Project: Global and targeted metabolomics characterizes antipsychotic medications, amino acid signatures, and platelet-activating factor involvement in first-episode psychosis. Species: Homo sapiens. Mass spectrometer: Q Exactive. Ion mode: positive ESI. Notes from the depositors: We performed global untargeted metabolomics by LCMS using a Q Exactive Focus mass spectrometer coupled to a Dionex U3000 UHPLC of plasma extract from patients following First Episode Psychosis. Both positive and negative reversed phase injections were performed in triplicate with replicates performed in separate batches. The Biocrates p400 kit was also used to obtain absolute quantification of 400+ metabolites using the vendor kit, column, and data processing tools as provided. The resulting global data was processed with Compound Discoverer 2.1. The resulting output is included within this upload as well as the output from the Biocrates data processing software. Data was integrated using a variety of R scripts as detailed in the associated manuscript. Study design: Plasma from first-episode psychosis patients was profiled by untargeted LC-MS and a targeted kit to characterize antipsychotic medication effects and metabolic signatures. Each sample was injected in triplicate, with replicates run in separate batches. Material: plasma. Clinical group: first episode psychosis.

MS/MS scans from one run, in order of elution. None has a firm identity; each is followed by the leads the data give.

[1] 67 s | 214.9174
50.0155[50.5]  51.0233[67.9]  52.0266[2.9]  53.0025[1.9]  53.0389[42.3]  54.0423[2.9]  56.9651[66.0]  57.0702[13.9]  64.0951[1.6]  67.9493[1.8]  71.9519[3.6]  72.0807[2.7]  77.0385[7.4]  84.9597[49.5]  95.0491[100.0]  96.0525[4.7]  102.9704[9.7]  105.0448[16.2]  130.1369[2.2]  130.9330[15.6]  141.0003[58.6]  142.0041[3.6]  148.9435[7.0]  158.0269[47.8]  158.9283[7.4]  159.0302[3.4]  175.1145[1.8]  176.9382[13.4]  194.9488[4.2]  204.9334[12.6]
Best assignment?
No confident formula. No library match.

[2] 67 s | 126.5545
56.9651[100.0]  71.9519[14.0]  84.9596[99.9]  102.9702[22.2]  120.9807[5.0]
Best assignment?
Reads as inorganic or metal-containing ion. Estimated probability 0.80.

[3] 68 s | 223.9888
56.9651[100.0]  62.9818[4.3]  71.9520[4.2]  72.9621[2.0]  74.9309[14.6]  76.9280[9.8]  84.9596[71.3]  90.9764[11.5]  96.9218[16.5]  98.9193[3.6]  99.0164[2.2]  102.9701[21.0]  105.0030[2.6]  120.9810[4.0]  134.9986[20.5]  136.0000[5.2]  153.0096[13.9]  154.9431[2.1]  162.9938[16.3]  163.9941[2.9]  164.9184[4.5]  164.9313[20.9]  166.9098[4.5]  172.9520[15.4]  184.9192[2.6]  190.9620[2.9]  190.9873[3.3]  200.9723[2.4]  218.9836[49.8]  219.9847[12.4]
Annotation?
Reads as inorganic or metal-containing ion. Estimated probability 0.80.

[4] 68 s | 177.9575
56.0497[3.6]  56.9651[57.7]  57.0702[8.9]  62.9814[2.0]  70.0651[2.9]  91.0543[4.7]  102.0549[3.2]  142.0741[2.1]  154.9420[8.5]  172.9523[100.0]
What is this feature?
Reads as inorganic or metal-containing ion. Estimated probability 0.80.

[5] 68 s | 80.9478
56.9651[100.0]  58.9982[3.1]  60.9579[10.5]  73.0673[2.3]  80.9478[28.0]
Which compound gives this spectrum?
Reads as inorganic or metal-containing ion. A better scan would help confirm this. Estimated probability 0.76.

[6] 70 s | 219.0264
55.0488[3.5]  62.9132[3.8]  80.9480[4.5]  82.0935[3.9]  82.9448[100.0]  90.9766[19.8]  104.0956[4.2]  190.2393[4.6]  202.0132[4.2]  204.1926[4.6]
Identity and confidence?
Reads as inorganic or metal-containing ion. A better scan would help confirm this. Estimated probability 0.78.

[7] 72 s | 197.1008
74.9066[5.7]  80.9479[100.0]  137.0685[23.4][C5H10N2NaO+]  138.0530[58.2][C5H9NNaO2+]  162.0623[6.3]  179.0902[82.3][C6H12N4NaO+]  180.0738[23.4][C6H11N3NaO2+]  197.1001[24.7][C6H14N4NaO2+ precursor]
Which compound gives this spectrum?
[M+Na]+ of C6H14N4O2, probably Arginine, NC(N)=NCCCC(N)C(=O)O. Class: Carboxylic acids and derivatives. Estimated probability 0.76.
Ranked candidates for C6H14N4O2 [M+Na]+: Arginine, NC(N)=NCCCC(N)C(=O)O, p=0.76; other, p=0.24

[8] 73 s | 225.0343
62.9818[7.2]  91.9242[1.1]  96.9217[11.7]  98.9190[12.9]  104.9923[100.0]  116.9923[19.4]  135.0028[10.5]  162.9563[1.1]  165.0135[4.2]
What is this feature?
Tentative formulas, best first: C7H14O4PS+ 0.23. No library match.
